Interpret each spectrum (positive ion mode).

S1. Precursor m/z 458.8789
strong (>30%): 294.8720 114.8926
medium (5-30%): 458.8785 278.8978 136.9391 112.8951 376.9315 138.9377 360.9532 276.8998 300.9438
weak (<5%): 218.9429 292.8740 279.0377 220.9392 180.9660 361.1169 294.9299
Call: Reads as inorganic or metal-containing ion. Retention 0.4 min.

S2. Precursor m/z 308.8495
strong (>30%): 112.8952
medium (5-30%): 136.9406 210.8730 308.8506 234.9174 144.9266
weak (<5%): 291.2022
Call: Reads as inorganic or metal-containing ion. Retention 0.5 min.

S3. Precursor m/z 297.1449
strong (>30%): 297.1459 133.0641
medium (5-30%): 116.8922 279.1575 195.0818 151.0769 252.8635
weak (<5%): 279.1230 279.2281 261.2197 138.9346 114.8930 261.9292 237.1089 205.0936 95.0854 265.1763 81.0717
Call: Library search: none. Formula: undetermined. Small ions: 95.0854 C7H11+. Retention 0.5 min.

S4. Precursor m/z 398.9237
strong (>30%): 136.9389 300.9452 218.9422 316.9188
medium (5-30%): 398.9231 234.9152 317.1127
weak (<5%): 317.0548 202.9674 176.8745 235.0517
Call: Reads as inorganic or metal-containing ion. Retention 0.5 min.

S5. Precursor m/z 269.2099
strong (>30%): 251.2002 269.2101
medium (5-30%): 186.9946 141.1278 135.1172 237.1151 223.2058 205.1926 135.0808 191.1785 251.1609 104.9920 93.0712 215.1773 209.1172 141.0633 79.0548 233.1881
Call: Best ion formula, uncertain: C16H29O3+. Retention 0.5 min.
Fragment ions: 269.2101 C16H29O3+ precursor; 251.2002 C16H27O2+; 233.1881 C16H25O+; 223.2058 C15H27O+; 215.1773 C16H23+; 191.1785 C14H23+; 141.1278 C9H17O+; 135.1172 C10H15+; 135.0808 C9H11O+; 79.0548 C6H7+

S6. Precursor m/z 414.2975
strong (>30%): 119.0853 414.3022
weak (<5%): 316.9201 295.1131 135.0791 339.2672 397.1978 133.0648 136.9400 321.2546 397.3010
Call: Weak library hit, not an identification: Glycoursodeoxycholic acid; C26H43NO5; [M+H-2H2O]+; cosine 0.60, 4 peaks. Formula: undetermined. Small ions: 119.0853 C9H11+. Retention 0.6 min.

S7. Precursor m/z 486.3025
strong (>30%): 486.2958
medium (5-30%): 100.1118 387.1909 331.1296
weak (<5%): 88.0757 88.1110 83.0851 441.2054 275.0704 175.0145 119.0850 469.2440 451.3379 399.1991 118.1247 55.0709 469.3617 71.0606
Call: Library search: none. Formula: undetermined. Small ions: 100.1118 C6H14N+, 88.1110 C5H14N+, 88.0757 C4H10NO+, 83.0851 C6H11+. Retention 0.8 min.

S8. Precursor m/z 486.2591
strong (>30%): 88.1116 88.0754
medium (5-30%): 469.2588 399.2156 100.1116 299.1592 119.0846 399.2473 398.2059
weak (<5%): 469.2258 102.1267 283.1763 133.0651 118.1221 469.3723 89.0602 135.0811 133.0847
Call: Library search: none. Formula: undetermined. Small ions: 119.0846 C9H11+, 100.1116 C6H14N+, 88.1116 C5H14N+, 88.0754 C4H10NO+. Retention 1.0 min.

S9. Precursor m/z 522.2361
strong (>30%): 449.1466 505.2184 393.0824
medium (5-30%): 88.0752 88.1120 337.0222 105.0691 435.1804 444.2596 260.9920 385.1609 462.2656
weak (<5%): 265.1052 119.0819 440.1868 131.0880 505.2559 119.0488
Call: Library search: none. Formula: undetermined. Small ions: 105.0691 C8H9+, 88.1120 C5H14N+, 88.0752 C4H10NO+. Retention 1.0 min.

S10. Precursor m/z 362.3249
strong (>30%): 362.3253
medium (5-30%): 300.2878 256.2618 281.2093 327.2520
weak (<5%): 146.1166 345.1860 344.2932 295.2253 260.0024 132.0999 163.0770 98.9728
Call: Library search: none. Formula candidates: C20H44NO4+ (score 0.36, explains 45%). Retention 1.1 min.

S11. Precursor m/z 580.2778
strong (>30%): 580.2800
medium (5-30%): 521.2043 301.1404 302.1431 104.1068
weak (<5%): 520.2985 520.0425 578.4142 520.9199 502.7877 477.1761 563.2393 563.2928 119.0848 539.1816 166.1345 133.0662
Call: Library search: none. Formula: undetermined. Losses from the precursor: C3H9N to 521.2043. Small ions: 104.1068 C5H14NO+. Possible markers: 104.1068 (choline). Retention 1.2 min.

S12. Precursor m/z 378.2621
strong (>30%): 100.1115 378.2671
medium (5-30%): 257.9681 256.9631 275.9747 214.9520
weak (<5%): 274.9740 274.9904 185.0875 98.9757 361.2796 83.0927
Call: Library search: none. Formula candidates: C22H36NO4+ (score 0.11, explains 31%). Small ions: 100.1115 C6H14N+. Retention 1.3 min.

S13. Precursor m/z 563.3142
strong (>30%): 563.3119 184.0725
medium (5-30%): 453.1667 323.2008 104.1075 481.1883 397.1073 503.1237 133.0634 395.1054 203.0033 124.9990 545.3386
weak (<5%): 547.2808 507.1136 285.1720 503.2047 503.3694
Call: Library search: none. Formula: undetermined. Small ions: 104.1075 C5H14NO+. Possible markers: 104.1075 (choline). Retention 1.5 min.

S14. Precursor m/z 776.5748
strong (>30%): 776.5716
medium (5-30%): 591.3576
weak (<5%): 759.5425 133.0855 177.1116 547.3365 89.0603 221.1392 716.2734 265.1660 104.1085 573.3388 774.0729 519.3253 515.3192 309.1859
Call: Likely formula C38H78O14 ([M+NH4]+, ion C38H82NO14+). Class: Organooxygen compounds. Retention 1.6 min.
Fragment ions: 776.5716 C38H82NO14+ precursor; 759.5425 C38H79O14+; 591.3576 C26H55O14+; 309.1859 C21H25O2+; 177.1116 C8H17O4+; 133.0855 C6H13O3+; 89.0603 C4H9O2+
Candidates for C38H78O14 [M+NH4]+, with the chance of each: CCCCCCCCCCCCOCCOCCOCCOCCOCCOCCOCCOCCOCCOCCOCCOCCOCCO, p=21%; none of these, p=79%

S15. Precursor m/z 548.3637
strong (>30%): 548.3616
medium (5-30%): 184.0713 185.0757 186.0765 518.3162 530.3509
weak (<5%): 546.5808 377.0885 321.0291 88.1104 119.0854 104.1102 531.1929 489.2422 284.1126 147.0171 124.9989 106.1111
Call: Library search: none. Formula: undetermined. Losses from the precursor: H2O to 530.3509. Small ions: 119.0854 C9H11+. Retention 1.7 min.

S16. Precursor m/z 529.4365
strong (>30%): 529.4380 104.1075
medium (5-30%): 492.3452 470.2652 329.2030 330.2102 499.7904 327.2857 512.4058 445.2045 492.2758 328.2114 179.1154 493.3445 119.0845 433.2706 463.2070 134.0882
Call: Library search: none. Formula: undetermined. Losses from the precursor: NH3 to 512.4058. Small ions: 119.0845 C9H11+, 104.1075 C5H14NO+. Possible markers: 104.1075 (choline). Retention 2.1 min.

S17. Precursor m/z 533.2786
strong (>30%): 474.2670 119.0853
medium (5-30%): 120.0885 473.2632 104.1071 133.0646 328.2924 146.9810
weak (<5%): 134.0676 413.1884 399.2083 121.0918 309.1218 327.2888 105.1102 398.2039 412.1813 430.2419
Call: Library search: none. Formula: undetermined. Small ions: 119.0853 C9H11+, 104.1071 C5H14NO+. Retention 2.1 min.

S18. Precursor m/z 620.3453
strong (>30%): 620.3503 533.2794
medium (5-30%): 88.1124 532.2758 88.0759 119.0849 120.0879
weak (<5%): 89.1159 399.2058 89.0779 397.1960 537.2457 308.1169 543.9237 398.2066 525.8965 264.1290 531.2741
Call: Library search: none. Formula: undetermined. Small ions: 119.0849 C9H11+, 88.1124 C5H14N+, 88.0759 C4H10NO+. Retention 2.9 min.

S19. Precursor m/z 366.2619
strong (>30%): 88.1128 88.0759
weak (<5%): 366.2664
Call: Best ion formula, uncertain: C21H36NO4+. A better scan would help confirm this. Retention 3.0 min.
Fragment ions: 366.2664 C21H36NO4+ precursor; 88.1128 C5H14N+; 88.0759 C4H10NO+

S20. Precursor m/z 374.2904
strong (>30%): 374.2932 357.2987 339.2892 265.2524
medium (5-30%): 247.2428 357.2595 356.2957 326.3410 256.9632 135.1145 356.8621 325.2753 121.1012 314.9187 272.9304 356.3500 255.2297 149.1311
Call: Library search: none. Formula: undetermined. Small ions: 121.1012 C9H13+. Retention 3.0 min.

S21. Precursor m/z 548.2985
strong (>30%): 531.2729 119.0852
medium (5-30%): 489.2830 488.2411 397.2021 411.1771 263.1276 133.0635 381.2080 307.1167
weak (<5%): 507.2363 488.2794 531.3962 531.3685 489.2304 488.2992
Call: Likely formula C33H38O6 ([M+NH4]+, ion C33H42NO6+). Retention 3.1 min.
Fragment ions: 531.2729 C33H39O6+; 489.2830 C31H39NO4+•; 488.2794 C31H38NO4+; 488.2411 C30H34NO5+; 411.1771 C24H27O6+; 307.1167 C16H19O6+; 263.1276 C15H19O4+; 133.0635 C9H9O+; 119.0852 C9H11+

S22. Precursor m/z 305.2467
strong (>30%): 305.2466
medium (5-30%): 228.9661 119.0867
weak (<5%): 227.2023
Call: Ion formula C20H33O2+; adduct and structure open. A better scan would help confirm this. Retention 3.1 min.

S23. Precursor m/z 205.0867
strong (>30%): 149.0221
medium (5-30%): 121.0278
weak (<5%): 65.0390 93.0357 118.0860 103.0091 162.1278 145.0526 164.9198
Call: Likely Monobutyl phthalate, CCCCOC(=O)c1ccccc1C(=O)O or a close isomer (C12H14O4, [M+H-H2O]+). Class: Benzene and substituted derivatives. Retention 3.9 min.
Fragment ions: 149.0221 C8H5O3+; 121.0278 C7H5O2+
Candidates for C12H14O4 [M+H-H2O]+, with the chance of each: Monobutyl phthalate, CCCCOC(=O)c1ccccc1C(=O)O, p=38%; none of these, p=62%

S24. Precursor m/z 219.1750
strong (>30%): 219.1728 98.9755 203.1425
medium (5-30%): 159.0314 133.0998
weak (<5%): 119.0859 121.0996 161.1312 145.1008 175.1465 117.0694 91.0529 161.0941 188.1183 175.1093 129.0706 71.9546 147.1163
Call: Ion formula C15H23O+; adduct and structure open. Retention 4.2 min.

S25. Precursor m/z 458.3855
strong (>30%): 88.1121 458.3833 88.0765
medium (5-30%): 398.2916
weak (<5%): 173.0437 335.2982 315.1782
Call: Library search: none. Formula candidates: C26H52NO5+ (score 0.55, explains 72%). Assuming C26H52NO5+: fragment formulas: 173.0437 C7H9O5+, 88.1121 C5H14N+, 88.0765 C4H10NO+. Retention 4.2 min.

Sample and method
Organism: Ovis aries
Study design: Pregnant sheep were exposed to three doses of bisphenol A (BPA) during gestation, and plasma lipid profiles were compared with untreated controls. The aim is to test whether gestational BPA exposure alters circulating free fatty acids and causes dyslipidemia.
Material: plasma
Treatment: gestational BPA
Dose: high
Title: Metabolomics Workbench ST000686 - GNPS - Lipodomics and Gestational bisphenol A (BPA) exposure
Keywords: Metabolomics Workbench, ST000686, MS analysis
